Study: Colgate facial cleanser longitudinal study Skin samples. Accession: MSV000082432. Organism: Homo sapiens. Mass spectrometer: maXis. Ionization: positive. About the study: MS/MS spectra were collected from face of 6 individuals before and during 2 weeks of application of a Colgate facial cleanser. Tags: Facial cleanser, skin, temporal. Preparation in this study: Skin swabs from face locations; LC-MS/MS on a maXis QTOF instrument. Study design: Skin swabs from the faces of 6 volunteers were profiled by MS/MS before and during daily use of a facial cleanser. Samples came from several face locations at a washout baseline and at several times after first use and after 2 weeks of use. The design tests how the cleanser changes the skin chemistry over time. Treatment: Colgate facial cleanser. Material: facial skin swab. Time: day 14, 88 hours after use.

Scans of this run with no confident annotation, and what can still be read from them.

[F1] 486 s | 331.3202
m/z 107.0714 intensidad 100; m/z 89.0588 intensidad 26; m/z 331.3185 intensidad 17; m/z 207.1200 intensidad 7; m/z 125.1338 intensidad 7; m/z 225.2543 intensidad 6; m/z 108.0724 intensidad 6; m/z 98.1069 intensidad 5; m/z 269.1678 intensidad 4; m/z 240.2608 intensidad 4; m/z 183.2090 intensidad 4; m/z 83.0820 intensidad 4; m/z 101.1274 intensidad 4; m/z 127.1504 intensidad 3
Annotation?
Best ion formula, uncertain: C20H43O3+. This scan alone may not settle the call. (p = 0.81).
Assigned peaks: 107.0714 C4H11O3+; 331.3185 precursor
Possible structures for C20H42O3 [M+H]+ (probability): 0.10 2-(2-hexadecoxyethoxy)ethanol, CCCCCCCCCCCCCCCCOCCOCCO; 0.04 1-O-hexadecyl-2-O-methyl-glycerol, CCCCCCCCCCCCCCCCOCC(CO)OC; 0.03 2-(2-hexadecan-6-yloxyethoxy)ethanol, CCCCCCCCCCC(CCCCC)OCCOCCO; 0.83 other

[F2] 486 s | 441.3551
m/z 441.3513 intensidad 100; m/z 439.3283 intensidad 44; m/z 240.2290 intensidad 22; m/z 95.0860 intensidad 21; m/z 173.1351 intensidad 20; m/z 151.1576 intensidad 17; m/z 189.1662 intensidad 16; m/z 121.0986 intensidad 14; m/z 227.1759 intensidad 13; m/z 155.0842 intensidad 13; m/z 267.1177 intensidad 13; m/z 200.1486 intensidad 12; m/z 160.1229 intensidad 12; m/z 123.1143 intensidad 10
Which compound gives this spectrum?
Best ion formula, uncertain: C24H50NaO5+. Another ion of the same compound would help confirm this.

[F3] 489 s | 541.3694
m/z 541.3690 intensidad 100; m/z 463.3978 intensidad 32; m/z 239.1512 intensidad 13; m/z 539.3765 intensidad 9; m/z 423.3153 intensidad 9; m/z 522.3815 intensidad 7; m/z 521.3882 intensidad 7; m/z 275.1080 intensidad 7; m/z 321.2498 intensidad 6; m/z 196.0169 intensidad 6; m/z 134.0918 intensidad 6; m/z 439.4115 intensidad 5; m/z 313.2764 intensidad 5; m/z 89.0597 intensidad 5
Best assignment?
The ion is C28H54NaO8+. This scan alone may not settle the call.

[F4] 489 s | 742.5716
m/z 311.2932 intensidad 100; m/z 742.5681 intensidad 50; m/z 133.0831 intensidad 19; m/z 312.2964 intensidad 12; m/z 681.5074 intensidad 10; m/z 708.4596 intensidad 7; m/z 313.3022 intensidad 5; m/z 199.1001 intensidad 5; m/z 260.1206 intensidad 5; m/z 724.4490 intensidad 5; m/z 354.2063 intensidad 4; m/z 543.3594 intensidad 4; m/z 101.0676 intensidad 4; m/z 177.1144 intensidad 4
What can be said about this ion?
Tentatively CCCCCCCCCCCCCCCCCC(=O)OCCOCCOCCOCCOCCOCCOCCOCCOCCOCCO or a related isomer (C38H76O12, [M+NH4]+). Likely class: Fatty Acyls. This scan alone may not settle the call. (p = 0.56).
Assigned peaks: 311.2932 C20H39O2+; 354.2063 C22H28NO3+; 742.5681 precursor
Possible structures for C38H76O12 [M+NH4]+ (probability): 0.56 CCCCCCCCCCCCCCCCCC(=O)OCCOCCOCCOCCOCCOCCOCCOCCOCCOCCO; 0.44 other

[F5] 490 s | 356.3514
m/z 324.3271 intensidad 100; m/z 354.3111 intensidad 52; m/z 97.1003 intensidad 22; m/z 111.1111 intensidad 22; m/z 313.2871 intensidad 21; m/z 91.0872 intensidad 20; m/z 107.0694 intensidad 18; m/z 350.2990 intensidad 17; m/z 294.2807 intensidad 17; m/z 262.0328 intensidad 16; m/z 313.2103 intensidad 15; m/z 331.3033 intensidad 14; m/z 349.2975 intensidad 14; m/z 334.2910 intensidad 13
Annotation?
Best ion formula, uncertain: C22H46NO2+.

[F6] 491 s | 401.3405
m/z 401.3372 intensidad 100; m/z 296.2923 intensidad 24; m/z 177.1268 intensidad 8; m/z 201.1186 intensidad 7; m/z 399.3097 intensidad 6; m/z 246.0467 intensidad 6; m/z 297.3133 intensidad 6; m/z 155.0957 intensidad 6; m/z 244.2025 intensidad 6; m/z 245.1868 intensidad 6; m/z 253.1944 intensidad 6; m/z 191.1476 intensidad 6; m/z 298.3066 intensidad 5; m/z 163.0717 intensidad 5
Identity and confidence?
Best ion formula, uncertain: C27H45O2+.

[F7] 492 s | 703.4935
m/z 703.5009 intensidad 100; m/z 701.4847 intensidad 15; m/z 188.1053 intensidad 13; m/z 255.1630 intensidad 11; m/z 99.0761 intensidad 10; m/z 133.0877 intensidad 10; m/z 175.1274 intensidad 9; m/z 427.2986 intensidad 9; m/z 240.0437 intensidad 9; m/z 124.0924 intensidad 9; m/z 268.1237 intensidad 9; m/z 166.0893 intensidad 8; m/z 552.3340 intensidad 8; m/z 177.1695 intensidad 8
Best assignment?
Best ion formula, uncertain: C36H72NaO11+. Another ion of the same compound would help confirm this.

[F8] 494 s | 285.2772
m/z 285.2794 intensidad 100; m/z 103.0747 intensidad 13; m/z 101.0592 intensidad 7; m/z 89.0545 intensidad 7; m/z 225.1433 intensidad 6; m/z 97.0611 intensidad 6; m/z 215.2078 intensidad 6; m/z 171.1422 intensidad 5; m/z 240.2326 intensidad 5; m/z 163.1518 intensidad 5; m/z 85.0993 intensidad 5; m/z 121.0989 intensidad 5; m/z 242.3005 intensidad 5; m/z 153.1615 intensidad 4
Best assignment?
Likely formula C18H36O2 ([M+H]+, ion C18H37O2+).

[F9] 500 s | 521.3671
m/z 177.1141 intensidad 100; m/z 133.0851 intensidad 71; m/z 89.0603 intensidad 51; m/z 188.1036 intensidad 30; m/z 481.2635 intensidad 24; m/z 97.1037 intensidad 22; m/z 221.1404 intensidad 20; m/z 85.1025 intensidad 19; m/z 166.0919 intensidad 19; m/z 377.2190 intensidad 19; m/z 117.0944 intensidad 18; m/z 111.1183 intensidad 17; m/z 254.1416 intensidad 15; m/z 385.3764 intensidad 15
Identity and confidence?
Best ion formula, uncertain: C27H53O9+.

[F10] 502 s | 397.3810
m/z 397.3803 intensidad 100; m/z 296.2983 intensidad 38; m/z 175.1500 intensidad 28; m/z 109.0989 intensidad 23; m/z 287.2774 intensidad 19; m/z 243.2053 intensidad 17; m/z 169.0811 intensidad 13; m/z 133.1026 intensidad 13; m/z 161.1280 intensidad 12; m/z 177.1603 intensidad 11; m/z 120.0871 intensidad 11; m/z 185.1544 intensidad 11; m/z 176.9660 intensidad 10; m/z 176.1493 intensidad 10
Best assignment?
Best ion formula, uncertain: C29H49+. This scan alone may not settle the call. Much of the strong signal is not assigned to this ion.

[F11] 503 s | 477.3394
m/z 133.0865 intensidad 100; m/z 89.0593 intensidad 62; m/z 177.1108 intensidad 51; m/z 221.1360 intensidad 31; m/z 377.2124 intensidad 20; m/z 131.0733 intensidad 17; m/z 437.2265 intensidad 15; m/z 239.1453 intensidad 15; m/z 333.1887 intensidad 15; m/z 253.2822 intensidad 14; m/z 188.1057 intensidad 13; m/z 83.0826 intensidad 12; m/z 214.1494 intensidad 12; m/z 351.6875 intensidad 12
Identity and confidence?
Best ion formula, uncertain: C25H49O8+. (p = 0.54).
Assigned peaks: 89.0593 C4H9O2+; 133.0865 C6H13O3+; 177.1108 C8H17O4+; 333.1887 C16H29O7+

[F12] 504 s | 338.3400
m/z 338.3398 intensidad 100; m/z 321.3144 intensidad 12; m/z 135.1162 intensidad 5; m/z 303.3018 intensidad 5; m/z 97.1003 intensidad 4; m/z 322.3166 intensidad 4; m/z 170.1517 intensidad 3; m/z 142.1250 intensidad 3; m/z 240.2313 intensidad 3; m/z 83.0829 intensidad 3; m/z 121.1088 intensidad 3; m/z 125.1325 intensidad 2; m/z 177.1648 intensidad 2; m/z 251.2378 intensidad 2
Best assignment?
Probably FA 22:1 amide, C22H43NO, as [M+H]+. (p = 0.75).
Assigned peaks: 97.1003 C7H13+; 125.1325 C9H17+; 135.1162 C10H15+; 177.1648 C13H21+; 240.2313 C15H30NO+; 251.2378 C17H31O+; 303.3018 C22H39+; 321.3144 C22H41O+; 338.3398 precursor

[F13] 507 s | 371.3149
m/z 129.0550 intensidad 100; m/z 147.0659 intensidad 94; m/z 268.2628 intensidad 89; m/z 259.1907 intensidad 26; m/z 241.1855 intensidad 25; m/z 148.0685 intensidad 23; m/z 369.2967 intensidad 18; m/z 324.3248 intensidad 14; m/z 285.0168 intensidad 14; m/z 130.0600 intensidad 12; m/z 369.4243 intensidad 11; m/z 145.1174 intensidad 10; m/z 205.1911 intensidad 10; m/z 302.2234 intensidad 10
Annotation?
The ion is C22H43O4+.

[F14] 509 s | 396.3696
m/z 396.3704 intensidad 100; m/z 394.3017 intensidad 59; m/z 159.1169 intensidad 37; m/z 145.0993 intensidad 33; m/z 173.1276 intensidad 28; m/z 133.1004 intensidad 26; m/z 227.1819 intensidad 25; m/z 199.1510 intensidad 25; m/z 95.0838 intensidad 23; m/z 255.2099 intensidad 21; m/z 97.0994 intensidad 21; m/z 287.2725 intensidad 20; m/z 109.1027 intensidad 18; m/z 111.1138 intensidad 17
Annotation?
Best ion formula, uncertain: C29H47+. What was isolated is the M+1 isotope of that ion.

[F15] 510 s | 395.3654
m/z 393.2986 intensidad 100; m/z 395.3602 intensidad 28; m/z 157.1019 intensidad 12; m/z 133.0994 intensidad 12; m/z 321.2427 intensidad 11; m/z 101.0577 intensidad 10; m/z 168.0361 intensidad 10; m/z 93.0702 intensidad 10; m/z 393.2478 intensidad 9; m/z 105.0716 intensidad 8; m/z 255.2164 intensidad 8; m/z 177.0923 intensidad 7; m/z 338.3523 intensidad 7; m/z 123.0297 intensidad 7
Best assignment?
The ion is C29H47+. This scan alone may not settle the call. Much of the strong signal is not assigned to this ion.

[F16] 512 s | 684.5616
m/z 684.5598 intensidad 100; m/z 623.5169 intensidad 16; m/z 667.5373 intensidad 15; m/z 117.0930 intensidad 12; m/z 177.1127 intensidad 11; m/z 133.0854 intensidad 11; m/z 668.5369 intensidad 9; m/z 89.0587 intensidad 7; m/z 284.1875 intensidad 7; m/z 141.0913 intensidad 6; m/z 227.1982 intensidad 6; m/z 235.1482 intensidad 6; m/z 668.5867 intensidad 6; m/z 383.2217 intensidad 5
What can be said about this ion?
Best ion formula, uncertain: C36H78NO10+.

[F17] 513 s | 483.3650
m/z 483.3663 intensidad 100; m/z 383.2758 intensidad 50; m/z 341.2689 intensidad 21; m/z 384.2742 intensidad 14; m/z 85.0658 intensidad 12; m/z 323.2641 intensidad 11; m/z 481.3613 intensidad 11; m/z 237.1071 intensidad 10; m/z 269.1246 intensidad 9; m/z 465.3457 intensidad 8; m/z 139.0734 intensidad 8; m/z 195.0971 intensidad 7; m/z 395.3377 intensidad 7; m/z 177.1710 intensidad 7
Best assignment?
Fragments with one fitting formula: 85.0658 C5H9O+.

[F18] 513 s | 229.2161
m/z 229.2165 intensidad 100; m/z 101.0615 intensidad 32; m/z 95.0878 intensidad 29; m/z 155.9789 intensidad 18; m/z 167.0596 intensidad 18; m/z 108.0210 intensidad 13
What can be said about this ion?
The ion is C14H29O2+. This scan alone may not settle the call.

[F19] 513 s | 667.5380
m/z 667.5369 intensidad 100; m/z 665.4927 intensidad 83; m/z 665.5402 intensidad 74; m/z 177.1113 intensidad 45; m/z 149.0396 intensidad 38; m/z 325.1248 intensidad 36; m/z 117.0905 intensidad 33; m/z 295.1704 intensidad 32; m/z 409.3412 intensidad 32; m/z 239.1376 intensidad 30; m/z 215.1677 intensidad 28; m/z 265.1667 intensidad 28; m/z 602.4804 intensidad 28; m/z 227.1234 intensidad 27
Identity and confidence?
Best ion formula, uncertain: C36H75O10+. This scan alone may not settle the call. Much of the strong signal is not assigned to this ion.

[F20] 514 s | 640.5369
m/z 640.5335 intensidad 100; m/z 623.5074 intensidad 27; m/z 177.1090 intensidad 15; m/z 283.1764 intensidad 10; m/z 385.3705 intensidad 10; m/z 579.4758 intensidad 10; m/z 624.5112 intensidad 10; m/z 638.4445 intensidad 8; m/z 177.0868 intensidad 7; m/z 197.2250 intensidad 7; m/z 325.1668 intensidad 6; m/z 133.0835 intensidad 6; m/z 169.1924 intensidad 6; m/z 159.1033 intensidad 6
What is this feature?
Best ion formula, uncertain: C34H74NO9+. This scan alone may not settle the call.

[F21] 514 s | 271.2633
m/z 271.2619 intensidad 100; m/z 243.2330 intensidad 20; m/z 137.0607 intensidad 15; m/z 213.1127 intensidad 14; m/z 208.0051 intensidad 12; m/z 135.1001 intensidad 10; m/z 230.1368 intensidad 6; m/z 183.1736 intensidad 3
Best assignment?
Likely formula C17H34O2 ([M+H]+, ion C17H35O2+).

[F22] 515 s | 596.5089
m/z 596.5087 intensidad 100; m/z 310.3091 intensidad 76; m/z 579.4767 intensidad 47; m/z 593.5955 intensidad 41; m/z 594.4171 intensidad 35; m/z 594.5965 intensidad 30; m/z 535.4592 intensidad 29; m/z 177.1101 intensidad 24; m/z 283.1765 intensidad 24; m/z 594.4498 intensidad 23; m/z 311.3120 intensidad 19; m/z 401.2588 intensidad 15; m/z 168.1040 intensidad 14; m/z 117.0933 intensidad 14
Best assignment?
Best ion formula, uncertain: C32H70NO8+. This scan alone may not settle the call.

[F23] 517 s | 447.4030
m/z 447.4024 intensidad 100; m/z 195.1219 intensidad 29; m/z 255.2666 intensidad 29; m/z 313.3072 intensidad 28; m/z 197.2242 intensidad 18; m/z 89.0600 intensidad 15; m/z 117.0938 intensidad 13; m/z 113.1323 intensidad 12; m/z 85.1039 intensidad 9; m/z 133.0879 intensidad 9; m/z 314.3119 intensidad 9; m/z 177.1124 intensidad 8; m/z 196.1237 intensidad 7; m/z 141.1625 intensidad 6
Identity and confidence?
Likely formula C26H54O5 ([M+H]+, ion C26H55O5+). This scan alone may not settle the call. (p = 0.78).
Assigned peaks: 113.1323 C8H17+; 141.1625 C10H21+; 195.1219 C8H19O5+; 255.2666 C17H35O+; 313.3072 C20H41O2+; 447.4024 precursor
Possible structures for C26H54O5 [M+H]+ (probability): 0.27 2-[2-[2-(2-octadecoxyethoxy)ethoxy]ethoxy]ethanol, CCCCCCCCCCCCCCCCCCOCCOCCOCCOCCO; 0.04 1-[2-[2-[2-(2-octoxyethoxy)ethoxy]ethoxy]ethoxy]decane, CCCCCCCCCCOCCOCCOCCOCCOCCCCCCCC; 0.03 1-[2-[2-[2-(2-hexoxyethoxy)ethoxy]ethoxy]ethoxy]dodecane, CCCCCCCCCCCCOCCOCCOCCOCCOCCCCCC; 0.03 1-[2-[2-[2-(2-pentoxyethoxy)ethoxy]ethoxy]ethoxy]tridecane, CCCCCCCCCCCCCOCCOCCOCCOCCOCCCCC; 0.63 other

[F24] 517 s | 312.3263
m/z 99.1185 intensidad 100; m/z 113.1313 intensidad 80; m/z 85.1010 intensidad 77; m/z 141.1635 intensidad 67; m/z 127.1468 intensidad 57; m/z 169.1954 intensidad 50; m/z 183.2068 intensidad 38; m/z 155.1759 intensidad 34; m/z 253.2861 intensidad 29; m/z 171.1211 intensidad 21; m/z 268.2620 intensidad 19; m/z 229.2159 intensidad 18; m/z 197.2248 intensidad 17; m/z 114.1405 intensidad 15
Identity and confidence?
Best ion formula, uncertain: C20H42NO+. This scan alone may not settle the call. (p = 0.79).
Assigned peaks: 85.1010 C6H13+; 113.1313 C8H17+; 127.1468 C9H19+; 141.1635 C10H21+; 169.1954 C12H25+; 197.2248 C14H29+; 268.2620 C17H34NO+

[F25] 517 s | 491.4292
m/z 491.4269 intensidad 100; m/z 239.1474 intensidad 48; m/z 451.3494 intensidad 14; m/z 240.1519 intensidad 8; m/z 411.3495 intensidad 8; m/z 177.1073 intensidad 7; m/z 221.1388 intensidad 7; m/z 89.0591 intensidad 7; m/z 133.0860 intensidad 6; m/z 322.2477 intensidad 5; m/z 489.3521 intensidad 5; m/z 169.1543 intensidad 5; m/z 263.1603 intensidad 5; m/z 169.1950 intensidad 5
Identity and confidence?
Best ion formula, uncertain: C28H59O6+. (p = 0.60).
Assigned peaks: 169.1950 C12H25+; 239.1474 C10H23O6+; 411.3495 C25H47O4+; 491.4269 precursor
Possible structures for C28H58O6 [M+H]+ (probability): 0.14 2-[2-[2-[2-(2-octadecoxyethoxy)ethoxy]ethoxy]ethoxy]ethanol, CCCCCCCCCCCCCCCCCCOCCOCCOCCOCCOCCO; 0.09 CCCCCCCCCCOCCOCCOCCOCCOCCOCCCCCCCC; 0.08 CCCCCCCCCCCCOCCOCCOCCOCCOCCOCCCCCC; 0.07 CCCCCCCCCCCCCCCCCCOCC(COCCOCCOCCO)OC; 0.05 CC(C)CCCCCCCCCCCCCCCC(O)COCCOCCOCCOCCO; 0.57 other

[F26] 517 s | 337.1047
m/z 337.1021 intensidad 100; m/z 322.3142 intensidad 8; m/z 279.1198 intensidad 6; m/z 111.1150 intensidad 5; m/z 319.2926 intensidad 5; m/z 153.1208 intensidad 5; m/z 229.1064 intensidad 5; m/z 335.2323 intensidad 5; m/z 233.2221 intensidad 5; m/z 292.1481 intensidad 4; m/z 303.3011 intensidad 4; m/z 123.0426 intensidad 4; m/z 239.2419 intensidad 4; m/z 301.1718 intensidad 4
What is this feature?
Best ion formula, uncertain: C18H18NaO5+. This scan alone may not settle the call.

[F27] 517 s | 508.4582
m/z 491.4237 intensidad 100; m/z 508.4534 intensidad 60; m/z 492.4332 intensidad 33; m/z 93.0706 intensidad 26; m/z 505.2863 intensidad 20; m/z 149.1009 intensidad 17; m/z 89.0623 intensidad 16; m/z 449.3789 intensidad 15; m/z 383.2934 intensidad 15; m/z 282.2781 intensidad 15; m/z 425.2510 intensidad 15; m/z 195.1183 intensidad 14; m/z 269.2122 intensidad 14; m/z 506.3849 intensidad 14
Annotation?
Fragments with one fitting formula: 93.0706 C7H9+.

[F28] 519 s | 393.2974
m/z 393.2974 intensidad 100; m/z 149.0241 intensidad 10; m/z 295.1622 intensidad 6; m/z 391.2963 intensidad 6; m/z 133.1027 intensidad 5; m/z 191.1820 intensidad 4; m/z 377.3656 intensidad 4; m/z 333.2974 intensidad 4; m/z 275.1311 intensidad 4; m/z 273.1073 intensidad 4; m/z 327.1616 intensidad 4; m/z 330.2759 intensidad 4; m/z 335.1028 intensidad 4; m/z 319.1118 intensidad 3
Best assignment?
Best ion formula, uncertain: C22H42NaO4+. Another ion of the same compound would help confirm this.

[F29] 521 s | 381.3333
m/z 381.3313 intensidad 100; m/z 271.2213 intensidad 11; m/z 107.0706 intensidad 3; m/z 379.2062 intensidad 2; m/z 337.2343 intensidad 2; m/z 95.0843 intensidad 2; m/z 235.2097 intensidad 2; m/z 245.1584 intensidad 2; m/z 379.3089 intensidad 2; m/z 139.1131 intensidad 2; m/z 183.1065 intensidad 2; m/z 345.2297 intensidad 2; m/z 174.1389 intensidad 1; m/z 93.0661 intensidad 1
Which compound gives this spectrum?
The ion is C22H46NaO3+. Another ion of the same compound would help confirm this.
